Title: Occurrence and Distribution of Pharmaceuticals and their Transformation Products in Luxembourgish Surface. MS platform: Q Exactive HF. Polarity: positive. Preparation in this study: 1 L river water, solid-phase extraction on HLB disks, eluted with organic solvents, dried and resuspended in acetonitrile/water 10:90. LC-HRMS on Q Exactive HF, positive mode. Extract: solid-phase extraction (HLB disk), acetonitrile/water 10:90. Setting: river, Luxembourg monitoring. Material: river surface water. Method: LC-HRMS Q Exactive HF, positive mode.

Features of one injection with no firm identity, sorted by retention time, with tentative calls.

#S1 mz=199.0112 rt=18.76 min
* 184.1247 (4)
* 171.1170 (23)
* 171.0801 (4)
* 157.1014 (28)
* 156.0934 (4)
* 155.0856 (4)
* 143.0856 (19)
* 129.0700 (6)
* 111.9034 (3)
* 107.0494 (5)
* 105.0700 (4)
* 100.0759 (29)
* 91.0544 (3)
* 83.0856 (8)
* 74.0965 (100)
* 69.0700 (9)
Reads as nickel adduct ion (NiC4H13O5+). This scan alone may not settle the call.

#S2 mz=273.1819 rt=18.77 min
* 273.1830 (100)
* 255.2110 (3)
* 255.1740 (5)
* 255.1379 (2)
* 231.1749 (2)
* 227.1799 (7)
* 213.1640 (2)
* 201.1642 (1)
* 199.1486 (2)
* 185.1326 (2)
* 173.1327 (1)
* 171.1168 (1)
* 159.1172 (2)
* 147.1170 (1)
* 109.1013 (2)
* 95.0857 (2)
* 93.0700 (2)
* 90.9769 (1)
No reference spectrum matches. Formula: undetermined. Small ions: 147.1170 C11H15+, 109.1013 C8H13+, 95.0857 C7H11+, 93.0700 C7H9+.

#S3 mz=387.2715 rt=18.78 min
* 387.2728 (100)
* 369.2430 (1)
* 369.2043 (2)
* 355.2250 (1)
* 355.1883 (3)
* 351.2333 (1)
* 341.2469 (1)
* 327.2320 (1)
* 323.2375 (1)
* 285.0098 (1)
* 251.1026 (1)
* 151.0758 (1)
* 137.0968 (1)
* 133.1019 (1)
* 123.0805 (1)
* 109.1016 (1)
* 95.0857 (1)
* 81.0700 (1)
Tentative composition C19H40NaO6+. This ion alone may not settle the call.

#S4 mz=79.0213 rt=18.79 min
* 79.0213 (100) [C2H7OS+ precursor]
* 63.9979 (64)
* 62.9901 (2)
* 62.0187 (5)
* 61.0109 (22) [C2H5S+]
[M+H]+ of C2H6OS: Dimethyl sulfoxide, C[S+](C)[O-].
Ranked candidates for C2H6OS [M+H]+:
  Dimethyl sulfoxide, C[S+](C)[O-] (90%)
  other (10%)

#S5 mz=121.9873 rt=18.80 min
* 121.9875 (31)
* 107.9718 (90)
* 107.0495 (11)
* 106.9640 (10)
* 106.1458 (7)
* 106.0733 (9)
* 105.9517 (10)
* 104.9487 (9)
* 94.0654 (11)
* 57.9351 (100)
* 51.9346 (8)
Reads as inorganic or metal-containing ion.

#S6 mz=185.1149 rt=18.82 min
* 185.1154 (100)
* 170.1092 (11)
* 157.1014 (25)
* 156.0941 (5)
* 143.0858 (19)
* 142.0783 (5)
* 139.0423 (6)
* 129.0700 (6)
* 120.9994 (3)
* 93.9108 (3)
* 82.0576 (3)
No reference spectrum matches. Formula: undetermined.

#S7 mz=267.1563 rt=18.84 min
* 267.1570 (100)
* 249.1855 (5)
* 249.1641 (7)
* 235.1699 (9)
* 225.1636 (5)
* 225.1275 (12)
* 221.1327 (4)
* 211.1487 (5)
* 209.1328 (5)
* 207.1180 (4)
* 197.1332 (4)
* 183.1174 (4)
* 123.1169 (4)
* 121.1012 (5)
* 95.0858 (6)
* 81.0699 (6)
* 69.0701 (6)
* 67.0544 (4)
Tentative composition C13H24NaO4+. This ion alone may not settle the call.

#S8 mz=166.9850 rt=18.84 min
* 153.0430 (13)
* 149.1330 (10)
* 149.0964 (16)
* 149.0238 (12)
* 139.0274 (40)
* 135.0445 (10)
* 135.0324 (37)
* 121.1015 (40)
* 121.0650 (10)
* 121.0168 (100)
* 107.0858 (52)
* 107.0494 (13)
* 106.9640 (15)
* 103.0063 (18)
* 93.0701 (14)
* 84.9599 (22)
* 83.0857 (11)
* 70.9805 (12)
Reads as inorganic or metal-containing ion. This scan alone may not settle the call.

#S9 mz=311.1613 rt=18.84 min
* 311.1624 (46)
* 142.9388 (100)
Ion formula C18H24NaO3+; adduct and structure open. This ion alone may not settle the call. Some main peaks are unassigned, so the spectrum may be mixed.

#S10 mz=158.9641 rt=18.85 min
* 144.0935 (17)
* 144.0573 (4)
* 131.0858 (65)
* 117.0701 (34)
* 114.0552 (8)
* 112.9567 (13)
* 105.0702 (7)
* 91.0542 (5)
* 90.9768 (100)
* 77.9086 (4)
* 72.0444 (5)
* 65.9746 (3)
Reads as inorganic or metal-containing ion.

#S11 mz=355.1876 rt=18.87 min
* 355.1886 (100) [C20H28NaO4+ precursor]
* 337.2183 (7)
* 337.1781 (13) [C20H26NaO3+]
* 323.1648 (3)
* 311.1984 (5) [C19H28NaO2+]
* 309.2582 (4)
* 309.2226 (4)
* 296.2948 (11)
* 293.1884 (4) [C19H26NaO+]
* 285.0098 (4)
* 203.1436 (3) [C14H19O+]
* 145.1012 (4) [C11H13+]
* 135.1171 (4) [C10H15+]
* 121.1013 (6) [C9H13+]
* 109.1014 (4) [C8H13+]
* 91.0576 (6)
* 81.0701 (4) [C6H9+]
* 62.9820 (4)
C20H28NaO4+; most likely C20H28O4 as [M+Na]+. No structure assigned.

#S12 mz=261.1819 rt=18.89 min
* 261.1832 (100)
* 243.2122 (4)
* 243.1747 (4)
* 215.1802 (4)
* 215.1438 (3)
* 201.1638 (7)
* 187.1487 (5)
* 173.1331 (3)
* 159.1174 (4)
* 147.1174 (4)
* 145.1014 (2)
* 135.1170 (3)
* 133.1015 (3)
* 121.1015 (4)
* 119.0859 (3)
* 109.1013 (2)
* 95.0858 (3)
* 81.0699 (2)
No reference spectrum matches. Formula: undetermined. Small ions: 135.1170 C10H15+, 121.1015 C9H13+, 109.1013 C8H13+, 95.0858 C7H11+, 81.0699 C6H9+.

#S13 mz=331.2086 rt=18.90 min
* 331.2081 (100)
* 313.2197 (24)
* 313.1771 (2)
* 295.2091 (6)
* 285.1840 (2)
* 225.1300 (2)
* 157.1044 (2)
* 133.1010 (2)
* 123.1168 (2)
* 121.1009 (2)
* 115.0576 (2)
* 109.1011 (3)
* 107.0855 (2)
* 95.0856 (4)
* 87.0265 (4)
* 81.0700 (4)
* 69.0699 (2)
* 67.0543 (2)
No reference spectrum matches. Formula: undetermined. Small ions: 133.1010 C10H13+, 123.1168 C9H15+, 121.1009 C9H13+, 109.1011 C8H13+, 107.0855 C8H11+, 95.0856 C7H11+, 81.0700 C6H9+, 69.0699 C5H9+, 67.0543 C5H7+.

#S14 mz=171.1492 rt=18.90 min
* 171.1494 (100) [C9H19N2O+ precursor]
* 157.0181 (42)
* 156.0936 (9)
* 155.0028 (2)
* 143.0858 (12)
* 143.0021 (3)
* 139.0422 (4)
* 129.0701 (2)
* 128.9867 (3)
* 89.0711 (55) [C3H9N2O+]
* 83.0856 (7) [C6H11+]
* 73.0286 (3)
* 72.0445 (28) [C3H6NO+]
* 69.0700 (2)
* 57.0702 (5) [C4H9+]
Tentatively 3-Cyclohexyl-1,1-dimethylurea, CN(C)C(=O)NC1CCCCC1 (C9H18N2O, [M+H]+).
Ranked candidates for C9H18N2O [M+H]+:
  3-Cyclohexyl-1,1-dimethylurea, CN(C)C(=O)NC1CCCCC1 (51%)
  other (49%)

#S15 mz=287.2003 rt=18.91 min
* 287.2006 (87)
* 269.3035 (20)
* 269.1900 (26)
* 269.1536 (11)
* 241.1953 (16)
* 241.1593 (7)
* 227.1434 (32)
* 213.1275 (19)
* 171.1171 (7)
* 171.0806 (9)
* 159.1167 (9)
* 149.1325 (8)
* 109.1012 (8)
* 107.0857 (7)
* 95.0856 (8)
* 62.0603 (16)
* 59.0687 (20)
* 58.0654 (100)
Tentative composition C19H27O2+.

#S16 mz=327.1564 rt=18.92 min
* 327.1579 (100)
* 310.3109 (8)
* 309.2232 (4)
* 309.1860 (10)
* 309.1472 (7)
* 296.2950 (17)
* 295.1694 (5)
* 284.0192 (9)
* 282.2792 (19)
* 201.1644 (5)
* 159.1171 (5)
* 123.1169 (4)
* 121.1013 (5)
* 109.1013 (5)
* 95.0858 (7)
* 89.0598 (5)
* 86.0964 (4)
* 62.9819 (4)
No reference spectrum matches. Formula: undetermined. Mass differences fit H2O to 309.1472. Small ions: 159.1171 C12H15+, 123.1169 C9H15+, 121.1013 C9H13+, 109.1013 C8H13+, 95.0858 C7H11+, 89.0598 C4H9O2+, 86.0964 C5H12N+. Commonly read as 89.0598 (polyethylene glycol unit), 86.0964 (leucine or isoleucine immonium), though other structures fit.

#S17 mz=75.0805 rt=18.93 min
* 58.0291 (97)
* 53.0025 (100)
C4H11O+; most likely C4H10O as [M+H]+. No structure assigned.

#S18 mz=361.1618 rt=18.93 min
* 343.2252 (51)
* 343.1895 (41)
* 329.2095 (49)
* 329.1732 (29)
* 269.3030 (68)
* 268.2999 (33)
* 253.1435 (100) [C14H21O4+]
* 173.1332 (27) [C13H17+]
* 119.0081 (71)
* 109.1013 (28) [C8H13+]
* 95.0858 (32) [C7H11+]
* 92.0576 (30)
* 91.0545 (90) [C7H7+]
* 81.0700 (51) [C6H9+]
* 73.0648 (51) [C4H9O+]
* 69.0337 (91) [C4H5O+]
* 62.9821 (77)
* 58.0654 (31)
Tentative composition C18H26NaO6+.
Ranked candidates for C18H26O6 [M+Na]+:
  Trimethylolpropane trimethacrylate, C=C(C)C(=O)OCC(CC)(COC(=O)C(=C)C)COC(=O)C(=C)C (24%)
  2,2-bis[[(E)-but-2-enoyl]oxymethyl]butyl (E)-but-2-enoate, CC=CC(=O)OCC(CC)(COC(=O)C=CC)COC(=O)C=CC (10%)
  other (66%)

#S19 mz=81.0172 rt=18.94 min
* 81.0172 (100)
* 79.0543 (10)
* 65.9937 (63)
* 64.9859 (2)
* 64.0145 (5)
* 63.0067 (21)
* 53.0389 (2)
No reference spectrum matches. Formula: undetermined. Mass differences fit H2O to 63.0067.

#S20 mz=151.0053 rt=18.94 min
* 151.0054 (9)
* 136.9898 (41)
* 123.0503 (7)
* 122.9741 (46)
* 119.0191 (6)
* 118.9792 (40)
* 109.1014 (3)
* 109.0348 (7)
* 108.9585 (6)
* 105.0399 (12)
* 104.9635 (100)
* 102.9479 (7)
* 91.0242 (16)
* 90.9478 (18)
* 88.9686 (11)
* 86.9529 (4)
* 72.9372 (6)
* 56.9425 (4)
Reads as iron adduct ion (FeC3H11O3+).

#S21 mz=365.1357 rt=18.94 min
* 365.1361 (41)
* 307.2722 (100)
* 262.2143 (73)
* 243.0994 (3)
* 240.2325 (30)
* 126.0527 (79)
Tentative composition C20H22NaO5+. This ion alone may not settle the call. Some main peaks are unassigned, so the spectrum may be mixed.

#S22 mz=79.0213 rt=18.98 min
* 79.0213 (100) [C2H7OS+ precursor]
* 63.9979 (62)
* 62.9901 (2)
* 62.0187 (5)
* 61.0109 (22) [C2H5S+]
[M+H]+ of C2H6OS: Dimethyl sulfoxide, C[S+](C)[O-].
Ranked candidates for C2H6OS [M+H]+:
  Dimethyl sulfoxide, C[S+](C)[O-] (90%)
  other (10%)

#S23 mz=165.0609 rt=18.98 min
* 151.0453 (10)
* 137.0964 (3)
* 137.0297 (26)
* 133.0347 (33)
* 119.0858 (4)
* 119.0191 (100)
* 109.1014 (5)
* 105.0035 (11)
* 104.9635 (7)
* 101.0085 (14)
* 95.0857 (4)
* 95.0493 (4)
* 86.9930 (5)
Reads as magnesium adduct ion (MgC4H13O5+).

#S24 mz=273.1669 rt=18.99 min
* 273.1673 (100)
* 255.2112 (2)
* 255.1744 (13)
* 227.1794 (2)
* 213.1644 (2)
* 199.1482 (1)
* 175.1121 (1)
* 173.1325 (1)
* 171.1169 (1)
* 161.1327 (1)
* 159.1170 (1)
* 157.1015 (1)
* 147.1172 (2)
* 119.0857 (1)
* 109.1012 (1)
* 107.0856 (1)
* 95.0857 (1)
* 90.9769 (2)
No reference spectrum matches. Formula: undetermined. Small ions: 173.1325 C13H17+, 171.1169 C13H15+, 161.1327 C12H17+, 159.1170 C12H15+, 157.1015 C12H13+, 147.1172 C11H15+, 119.0857 C9H11+, 109.1012 C8H13+, 107.0856 C8H11+, 95.0857 C7H11+.

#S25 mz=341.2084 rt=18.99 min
* 341.2095 (100) [C20H30NaO3+ precursor]
* 323.1997 (13) [C20H28NaO2+]
* 323.1633 (2)
* 309.1845 (3)
* 309.1475 (2)
* 296.2951 (2)
* 295.2075 (2)
* 185.1330 (2) [C14H17+]
* 173.1324 (2) [C13H17+]
* 159.1173 (2) [C12H15+]
* 145.1013 (2) [C11H13+]
* 121.1012 (2) [C9H13+]
* 109.1013 (3) [C8H13+]
* 95.0857 (3) [C7H11+]
* 93.0702 (2) [C7H9+]
* 91.0545 (2) [C7H7+]
* 81.0699 (1) [C6H9+]
* 62.9820 (2)
Tentative composition C20H30NaO3+.
